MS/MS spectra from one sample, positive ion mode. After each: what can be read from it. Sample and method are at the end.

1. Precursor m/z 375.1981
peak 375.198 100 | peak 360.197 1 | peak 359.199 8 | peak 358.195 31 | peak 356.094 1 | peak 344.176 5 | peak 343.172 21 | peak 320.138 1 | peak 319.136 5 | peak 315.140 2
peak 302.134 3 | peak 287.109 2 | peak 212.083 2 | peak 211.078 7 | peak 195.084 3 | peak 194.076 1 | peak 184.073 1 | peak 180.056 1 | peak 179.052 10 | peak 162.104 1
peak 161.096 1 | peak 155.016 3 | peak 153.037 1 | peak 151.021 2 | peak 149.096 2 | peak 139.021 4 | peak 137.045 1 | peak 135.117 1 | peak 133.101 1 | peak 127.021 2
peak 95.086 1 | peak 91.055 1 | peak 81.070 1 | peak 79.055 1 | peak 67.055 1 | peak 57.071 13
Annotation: Reads as iron adduct ion (FeC18H38NOCl+). tR 197 s.

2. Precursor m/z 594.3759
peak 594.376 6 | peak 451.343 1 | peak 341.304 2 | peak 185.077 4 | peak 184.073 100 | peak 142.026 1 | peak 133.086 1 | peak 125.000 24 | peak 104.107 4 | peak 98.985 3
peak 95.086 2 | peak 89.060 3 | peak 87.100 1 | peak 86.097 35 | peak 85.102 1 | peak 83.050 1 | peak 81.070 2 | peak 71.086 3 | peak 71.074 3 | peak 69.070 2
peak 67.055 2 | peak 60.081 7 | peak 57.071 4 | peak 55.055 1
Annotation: Peaks explained: 184.073 C5H15NO4P+, 125.000 C2H6O4P+, 86.097 C5H12N+, 60.081 C3H10N+. Probably PC 21:1;O, C29H57NO9P, as [M]+. tR 197 s.

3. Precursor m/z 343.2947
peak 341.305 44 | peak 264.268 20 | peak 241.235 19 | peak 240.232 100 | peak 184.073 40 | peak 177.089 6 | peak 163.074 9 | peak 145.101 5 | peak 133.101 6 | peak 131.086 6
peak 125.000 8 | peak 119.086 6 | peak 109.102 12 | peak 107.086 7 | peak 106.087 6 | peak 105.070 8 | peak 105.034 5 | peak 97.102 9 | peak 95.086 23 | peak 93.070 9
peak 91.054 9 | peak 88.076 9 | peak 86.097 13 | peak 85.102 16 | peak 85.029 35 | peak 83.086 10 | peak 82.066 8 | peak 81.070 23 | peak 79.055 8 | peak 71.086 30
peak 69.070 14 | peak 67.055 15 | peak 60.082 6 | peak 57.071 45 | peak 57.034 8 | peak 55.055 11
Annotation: By mass alone: 85.029 C4H5O2+, 71.086 C5H11+, 57.071 C4H9+. tR 195 s.

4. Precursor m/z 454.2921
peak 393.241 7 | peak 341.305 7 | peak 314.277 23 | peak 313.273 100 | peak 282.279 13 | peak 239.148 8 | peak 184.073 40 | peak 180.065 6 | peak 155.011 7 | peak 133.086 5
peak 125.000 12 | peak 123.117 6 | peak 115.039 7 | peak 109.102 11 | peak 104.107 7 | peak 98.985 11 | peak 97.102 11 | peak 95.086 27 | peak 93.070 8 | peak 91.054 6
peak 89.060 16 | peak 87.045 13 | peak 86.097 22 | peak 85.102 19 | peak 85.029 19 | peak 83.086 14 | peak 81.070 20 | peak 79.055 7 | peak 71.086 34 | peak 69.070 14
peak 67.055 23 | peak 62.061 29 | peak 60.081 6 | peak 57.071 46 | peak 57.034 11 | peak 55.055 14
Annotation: Neutral losses: C2H8NO4P to 313.273. Fragments: 184.073 C5H15NO4P+, 95.086 C7H11+, 71.086 C5H11+, 67.055 C5H7+, 62.061 C2H8NO+, 57.071 C4H9+. Ion formula C21H45NO7P+; adduct and structure open. Class: Glycerophospholipids. tR 196 s.

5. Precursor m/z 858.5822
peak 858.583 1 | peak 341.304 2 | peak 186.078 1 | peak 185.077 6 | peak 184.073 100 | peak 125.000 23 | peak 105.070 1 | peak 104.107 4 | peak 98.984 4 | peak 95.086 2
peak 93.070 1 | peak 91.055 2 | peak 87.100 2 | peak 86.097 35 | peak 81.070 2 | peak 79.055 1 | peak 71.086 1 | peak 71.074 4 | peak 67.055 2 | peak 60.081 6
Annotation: Fragments: 184.073 C5H15NO4P+, 86.097 C5H12N+. Ion formula probably C46H85NO11P+. Class: Glycerophospholipids. tR 200 s.

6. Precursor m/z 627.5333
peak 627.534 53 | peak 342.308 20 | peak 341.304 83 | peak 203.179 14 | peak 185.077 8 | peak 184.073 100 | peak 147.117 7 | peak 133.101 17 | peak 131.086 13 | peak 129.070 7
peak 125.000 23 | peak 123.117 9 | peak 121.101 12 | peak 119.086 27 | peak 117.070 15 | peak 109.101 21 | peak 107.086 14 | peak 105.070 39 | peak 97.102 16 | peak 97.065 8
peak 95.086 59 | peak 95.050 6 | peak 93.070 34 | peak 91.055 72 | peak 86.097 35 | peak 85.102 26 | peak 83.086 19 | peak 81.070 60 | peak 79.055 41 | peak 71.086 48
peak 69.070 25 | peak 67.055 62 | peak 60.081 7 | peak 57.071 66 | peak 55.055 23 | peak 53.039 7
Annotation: By mass alone: 91.055 C7H7+, 67.055 C5H7+, 57.071 C4H9+. tR 195 s.

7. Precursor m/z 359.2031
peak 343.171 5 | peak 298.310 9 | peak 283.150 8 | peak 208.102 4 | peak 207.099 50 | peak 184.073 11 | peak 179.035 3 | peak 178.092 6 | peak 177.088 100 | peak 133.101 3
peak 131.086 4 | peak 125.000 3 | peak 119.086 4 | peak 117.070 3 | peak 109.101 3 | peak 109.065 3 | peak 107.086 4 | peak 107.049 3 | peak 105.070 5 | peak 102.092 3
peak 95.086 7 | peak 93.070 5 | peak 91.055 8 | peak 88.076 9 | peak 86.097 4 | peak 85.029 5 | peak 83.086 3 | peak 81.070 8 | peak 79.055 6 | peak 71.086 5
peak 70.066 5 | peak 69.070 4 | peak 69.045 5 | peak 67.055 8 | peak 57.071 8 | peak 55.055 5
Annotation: Peaks explained: 207.099 C7H15N2O5+, 184.073 C7H10N3O3+. Ion formula probably C14H27N6O5+. tR 195 s.

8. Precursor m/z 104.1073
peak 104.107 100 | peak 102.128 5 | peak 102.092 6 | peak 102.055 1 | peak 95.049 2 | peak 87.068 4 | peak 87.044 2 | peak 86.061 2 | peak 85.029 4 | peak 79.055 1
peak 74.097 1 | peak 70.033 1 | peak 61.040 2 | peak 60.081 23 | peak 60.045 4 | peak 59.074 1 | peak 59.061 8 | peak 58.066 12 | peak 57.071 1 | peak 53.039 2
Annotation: Neutral losses: C2H6O to 58.066. Ion formula probably C5H14NO+. May be an in-source fragment. tR 196 s.

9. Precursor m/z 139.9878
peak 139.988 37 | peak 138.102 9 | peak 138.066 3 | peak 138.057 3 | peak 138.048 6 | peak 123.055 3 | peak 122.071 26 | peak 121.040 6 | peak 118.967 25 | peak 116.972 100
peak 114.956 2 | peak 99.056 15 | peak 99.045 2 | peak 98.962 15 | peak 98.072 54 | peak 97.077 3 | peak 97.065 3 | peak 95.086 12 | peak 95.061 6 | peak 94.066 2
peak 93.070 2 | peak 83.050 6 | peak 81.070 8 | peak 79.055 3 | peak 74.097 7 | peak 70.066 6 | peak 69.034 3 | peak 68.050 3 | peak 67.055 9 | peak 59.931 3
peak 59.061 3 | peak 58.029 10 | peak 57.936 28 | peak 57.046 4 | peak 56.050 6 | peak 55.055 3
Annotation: Reads as inorganic or metal-containing ion. This scan alone may not settle the call. tR 197 s.

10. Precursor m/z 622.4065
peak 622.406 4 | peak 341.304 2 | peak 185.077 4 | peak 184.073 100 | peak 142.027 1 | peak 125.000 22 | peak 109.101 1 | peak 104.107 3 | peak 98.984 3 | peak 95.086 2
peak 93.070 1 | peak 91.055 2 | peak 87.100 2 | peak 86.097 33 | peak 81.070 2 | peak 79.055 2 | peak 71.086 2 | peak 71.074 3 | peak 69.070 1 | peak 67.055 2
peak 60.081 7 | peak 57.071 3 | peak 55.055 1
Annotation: Fragments: 184.073 C5H15NO4P+, 125.000 C2H6O4P+, 86.097 C5H12N+, 60.081 C3H10N+. Probably PC 23:1;O, C31H60NO9P, as [M+H]+. tR 198 s.

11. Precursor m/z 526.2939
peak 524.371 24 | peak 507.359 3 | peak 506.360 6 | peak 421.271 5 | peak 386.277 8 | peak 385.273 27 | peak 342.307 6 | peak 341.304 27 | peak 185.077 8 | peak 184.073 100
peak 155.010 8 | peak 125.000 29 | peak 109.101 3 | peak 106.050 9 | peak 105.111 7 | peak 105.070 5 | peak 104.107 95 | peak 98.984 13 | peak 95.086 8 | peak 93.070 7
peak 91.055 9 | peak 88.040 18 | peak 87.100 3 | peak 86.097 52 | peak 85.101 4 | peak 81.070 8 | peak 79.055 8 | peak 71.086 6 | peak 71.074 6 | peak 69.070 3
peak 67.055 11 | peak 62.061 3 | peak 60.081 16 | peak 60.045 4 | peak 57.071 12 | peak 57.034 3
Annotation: By mass alone: 104.107 C5H14NO+, 88.040 C3H6NO2+, 86.097 C5H12N+. tR 195 s.

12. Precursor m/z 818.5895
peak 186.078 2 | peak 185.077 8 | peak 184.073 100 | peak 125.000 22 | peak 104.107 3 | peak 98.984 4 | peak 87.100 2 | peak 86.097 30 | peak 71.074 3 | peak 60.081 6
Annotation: Fragments: 184.073 C5H15NO4P+, 125.000 C2H6O4P+, 86.097 C5H12N+, 60.081 C3H10N+. A weak lead: PC 36:2;O2, C44H84NO10P, [M+H]+. tR 198 s.

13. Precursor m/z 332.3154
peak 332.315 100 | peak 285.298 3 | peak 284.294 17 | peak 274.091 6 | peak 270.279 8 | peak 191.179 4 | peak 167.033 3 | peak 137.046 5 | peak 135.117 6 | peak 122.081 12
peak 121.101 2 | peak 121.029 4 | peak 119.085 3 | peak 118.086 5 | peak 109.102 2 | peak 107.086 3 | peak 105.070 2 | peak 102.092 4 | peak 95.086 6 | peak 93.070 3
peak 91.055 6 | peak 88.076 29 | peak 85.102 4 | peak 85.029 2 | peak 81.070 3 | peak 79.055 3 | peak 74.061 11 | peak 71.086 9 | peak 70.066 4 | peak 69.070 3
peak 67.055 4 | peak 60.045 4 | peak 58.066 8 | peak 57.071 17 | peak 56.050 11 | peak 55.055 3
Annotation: Ion formula probably C19H42NO3+. The call may need more than this one scan. tR 195 s.

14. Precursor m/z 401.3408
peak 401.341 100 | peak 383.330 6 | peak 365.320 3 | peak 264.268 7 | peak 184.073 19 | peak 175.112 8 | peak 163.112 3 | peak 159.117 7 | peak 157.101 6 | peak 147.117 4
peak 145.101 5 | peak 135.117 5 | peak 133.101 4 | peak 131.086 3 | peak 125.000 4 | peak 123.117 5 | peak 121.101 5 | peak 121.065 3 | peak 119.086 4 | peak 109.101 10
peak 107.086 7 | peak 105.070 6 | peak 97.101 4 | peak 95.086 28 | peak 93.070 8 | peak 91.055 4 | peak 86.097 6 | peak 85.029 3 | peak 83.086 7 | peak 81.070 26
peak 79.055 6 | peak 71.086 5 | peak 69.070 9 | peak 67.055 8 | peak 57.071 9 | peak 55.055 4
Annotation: Neutral losses: 2 H2O to 365.320. By mass alone: 109.101 C8H13+, 95.086 C7H11+, 81.070 C6H9+. tR 198 s.

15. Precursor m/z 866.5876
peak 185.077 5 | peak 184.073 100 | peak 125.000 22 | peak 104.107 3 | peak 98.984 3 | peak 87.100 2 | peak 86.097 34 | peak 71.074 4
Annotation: Main product ions: 184.073 C5H15NO4P+, 125.000 C2H6O4P+, 86.097 C5H12N+. A weak lead: PC 40:6;O2, C48H84NO10P, [M+H]+. tR 200 s.

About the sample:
Species: Mus musculus
MS platform: Q Exactive
Extract: methanol-water (1:1)
Method: C8 column, positive mode, Q Exactive
Latitude and longitude as deposited: 35.19 N, 97.44 W
Material: heart slices
Project: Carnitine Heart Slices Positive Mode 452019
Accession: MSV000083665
